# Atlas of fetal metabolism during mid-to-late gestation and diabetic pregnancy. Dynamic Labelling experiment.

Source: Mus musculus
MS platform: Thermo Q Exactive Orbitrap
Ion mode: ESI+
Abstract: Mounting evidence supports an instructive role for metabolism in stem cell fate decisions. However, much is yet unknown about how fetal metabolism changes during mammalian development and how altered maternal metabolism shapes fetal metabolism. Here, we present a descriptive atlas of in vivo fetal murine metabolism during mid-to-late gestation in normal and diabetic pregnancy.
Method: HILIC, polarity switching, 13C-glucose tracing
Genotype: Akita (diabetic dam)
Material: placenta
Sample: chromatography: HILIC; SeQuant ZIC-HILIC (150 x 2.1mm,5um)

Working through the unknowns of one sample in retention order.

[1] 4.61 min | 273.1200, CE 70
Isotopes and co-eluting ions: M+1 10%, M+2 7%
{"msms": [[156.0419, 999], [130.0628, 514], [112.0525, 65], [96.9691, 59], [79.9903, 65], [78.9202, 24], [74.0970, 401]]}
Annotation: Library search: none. Tentative formulas, best first: C8H22N2O6P+ (95% of fragment height). Low-mass fragments fit 74.0970 C4H12N+.

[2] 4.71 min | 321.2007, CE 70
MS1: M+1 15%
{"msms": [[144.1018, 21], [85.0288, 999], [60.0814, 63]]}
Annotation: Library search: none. Tentative formulas, best first: C14H29N2O6+ (100% of fragment height). The first would be C14H28N2O6 as [M+H]+. Assuming C14H29N2O6+: fragments: 85.0288 C4H5O2+, 60.0814 C3H10N+.

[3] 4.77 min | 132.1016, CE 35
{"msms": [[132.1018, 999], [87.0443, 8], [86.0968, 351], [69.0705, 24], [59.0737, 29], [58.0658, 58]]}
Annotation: Tentatively Isoleucine, CCC(C)C(N)C(=O)O or a related isomer (C6H13NO2, [M+H]+).
Ranked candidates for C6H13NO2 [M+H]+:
  52% Isoleucine, CCC(C)C(N)C(=O)O
  9% Leucine, CC(C)CC(N)C(=O)O
  3% Norleucine, CCCCC(N)C(=O)O
  36% not listed
Assigned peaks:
  58.0658 = C3H8N+ (C3H6O2 lost)
  69.0705 = C5H9+ (CH5NO2 lost)
  86.0968 = C5H12N+ (CH2O2 lost)
  132.1018 = C6H14NO2+ precursor

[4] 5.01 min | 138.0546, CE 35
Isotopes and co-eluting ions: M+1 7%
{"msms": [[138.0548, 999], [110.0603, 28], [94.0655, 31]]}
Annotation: The ion is C7H8NO2+. This scan alone may not settle the call.
Assigned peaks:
  94.0655 = C6H8N+ (CO2 lost)
  110.0603 = C6H8NO+ (CO lost)
  138.0548 = C7H8NO2+ precursor

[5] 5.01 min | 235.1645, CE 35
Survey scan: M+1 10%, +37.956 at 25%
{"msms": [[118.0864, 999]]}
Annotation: The ion is C10H23N2O4+. This scan alone may not settle the call.
Assigned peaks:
  118.0864 = C5H12NO2+

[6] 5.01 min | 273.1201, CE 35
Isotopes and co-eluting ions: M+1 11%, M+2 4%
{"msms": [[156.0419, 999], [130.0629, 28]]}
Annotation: Best ion formula, uncertain: C13H18N2NaO3+. This scan alone may not settle the call.
Assigned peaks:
  156.0419 = C8H7NNaO+

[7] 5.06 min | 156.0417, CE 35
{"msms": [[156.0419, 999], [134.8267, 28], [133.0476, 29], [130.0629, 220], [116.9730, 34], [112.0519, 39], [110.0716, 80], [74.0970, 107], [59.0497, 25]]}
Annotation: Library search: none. No formula scored well. Mass differences fit CO2 to 112.0519. Low-mass fragments fit 59.0497 C3H7O+.

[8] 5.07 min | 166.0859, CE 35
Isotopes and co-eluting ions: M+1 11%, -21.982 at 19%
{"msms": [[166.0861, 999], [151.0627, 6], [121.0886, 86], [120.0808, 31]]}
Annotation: C9H12NO2+; most likely C9H11NO2 as [M+H]+. No structure assigned.
Ranked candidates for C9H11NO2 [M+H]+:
  27% CC1=CC(=NO)C(C)=C(C)C1=O
  73% not listed
Assigned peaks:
  120.0808 = C8H10N+ (CH2O2 lost)
  121.0886 = C8H11N+•
  166.0861 = C9H12NO2+ precursor

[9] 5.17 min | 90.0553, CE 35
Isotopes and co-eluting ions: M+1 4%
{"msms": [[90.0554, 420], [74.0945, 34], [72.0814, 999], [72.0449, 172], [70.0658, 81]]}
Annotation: The ion is C3H8NO2+.

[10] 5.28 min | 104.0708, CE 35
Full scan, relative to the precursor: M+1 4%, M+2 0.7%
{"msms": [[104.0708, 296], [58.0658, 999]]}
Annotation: C4H10NO2+; most likely C4H9NO2 as [M+H]+. No structure assigned. This scan alone may not settle the call.
Ranked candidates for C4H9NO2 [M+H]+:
  7% 2-aminobutyric acid, CCC(N)C(=O)O
  5% 3-aminoisobutanoic acid, CC(CN)C(=O)O
  3% N-Methyl-alanine, CNC(C)C(=O)O
  85% not listed
Assigned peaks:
  58.0658 = C3H8N+ (CH2O2 lost)
  104.0708 = C4H10NO2+ precursor

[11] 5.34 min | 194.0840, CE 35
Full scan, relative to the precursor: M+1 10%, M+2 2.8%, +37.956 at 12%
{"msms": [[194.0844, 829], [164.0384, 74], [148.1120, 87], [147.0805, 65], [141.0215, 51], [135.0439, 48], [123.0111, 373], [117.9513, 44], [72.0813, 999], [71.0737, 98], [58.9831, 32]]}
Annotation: Best ion formula, uncertain: C7H16NO3S+.
Assigned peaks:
  72.0813 = C4H10N+
  123.0111 = C3H7O3S+ (C4H9N lost)
  164.0384 = C5H10NO3S+ (C2H6 lost)
  194.0844 = C7H16NO3S+ precursor

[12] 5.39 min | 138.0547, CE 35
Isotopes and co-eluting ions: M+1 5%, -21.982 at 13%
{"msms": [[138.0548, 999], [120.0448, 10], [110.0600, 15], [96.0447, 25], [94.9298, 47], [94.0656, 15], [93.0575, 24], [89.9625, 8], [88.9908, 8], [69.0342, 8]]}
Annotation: The ion is C7H8NO2+.
Assigned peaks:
  69.0342 = C4H5O+ (C3H3NO lost)
  93.0575 = C6H7N+•
  94.0656 = C6H8N+ (CO2 lost)
  96.0447 = C5H6NO+ (C2H2O lost)
  110.0600 = C6H8NO+ (CO lost)
  120.0448 = C7H6NO+ (H2O lost)
  138.0548 = C7H8NO2+ precursor

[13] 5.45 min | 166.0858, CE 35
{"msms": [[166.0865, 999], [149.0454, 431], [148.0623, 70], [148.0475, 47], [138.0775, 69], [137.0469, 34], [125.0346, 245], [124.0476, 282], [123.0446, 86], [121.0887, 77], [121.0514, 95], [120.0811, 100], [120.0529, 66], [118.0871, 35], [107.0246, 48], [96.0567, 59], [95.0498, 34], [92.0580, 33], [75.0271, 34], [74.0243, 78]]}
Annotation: Best ion formula, uncertain: C9H12NO2+. The spectrum may be mixed.

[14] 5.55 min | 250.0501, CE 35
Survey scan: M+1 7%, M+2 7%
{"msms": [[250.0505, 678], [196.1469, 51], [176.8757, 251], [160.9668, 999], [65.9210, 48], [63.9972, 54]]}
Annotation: Reads as inorganic or metal-containing ion.

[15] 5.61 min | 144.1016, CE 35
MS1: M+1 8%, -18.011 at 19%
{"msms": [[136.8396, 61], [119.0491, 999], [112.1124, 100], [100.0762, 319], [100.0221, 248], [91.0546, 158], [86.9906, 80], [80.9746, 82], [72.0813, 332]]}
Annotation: The ion is C7H14NO2+. Much of the strong signal is not assigned to this ion.

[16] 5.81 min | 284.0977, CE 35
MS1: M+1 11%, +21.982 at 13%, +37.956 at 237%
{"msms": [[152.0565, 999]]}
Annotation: C10H14N5O5+; most likely C10H13N5O5 as [M+H]+. No structure assigned.
Ranked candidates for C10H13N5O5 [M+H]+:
  32% Guanosine, Nc1nc2c(ncn2C2OC(CO)C(O)C2O)c(=O)[nH]1
  6% Crotonoside, Nc1nc(O)nc2c1ncn2C1OC(CO)C(O)C1O
  62% not listed
Assigned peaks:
  152.0565 = C5H6N5O+

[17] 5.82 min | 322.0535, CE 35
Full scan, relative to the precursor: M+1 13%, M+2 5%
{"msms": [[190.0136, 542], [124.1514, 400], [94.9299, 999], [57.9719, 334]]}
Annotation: The ion is C10H13KN5O5+. Another ion of the same compound would help confirm this. Much of the strong signal is not assigned to this ion.

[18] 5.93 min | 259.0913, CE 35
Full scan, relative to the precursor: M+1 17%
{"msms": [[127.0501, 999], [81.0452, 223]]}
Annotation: Best ion formula, uncertain: C10H15N2O6+.
Assigned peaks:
  81.0452 = C4H5N2+
  127.0501 = C5H7N2O2+

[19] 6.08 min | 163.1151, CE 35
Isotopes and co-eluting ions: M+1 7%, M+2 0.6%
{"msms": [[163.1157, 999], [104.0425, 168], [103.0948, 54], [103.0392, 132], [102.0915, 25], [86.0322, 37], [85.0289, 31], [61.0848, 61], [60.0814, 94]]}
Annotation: The ion is C7H16NO3+. The selected precursor is its M+1 isotope peak.
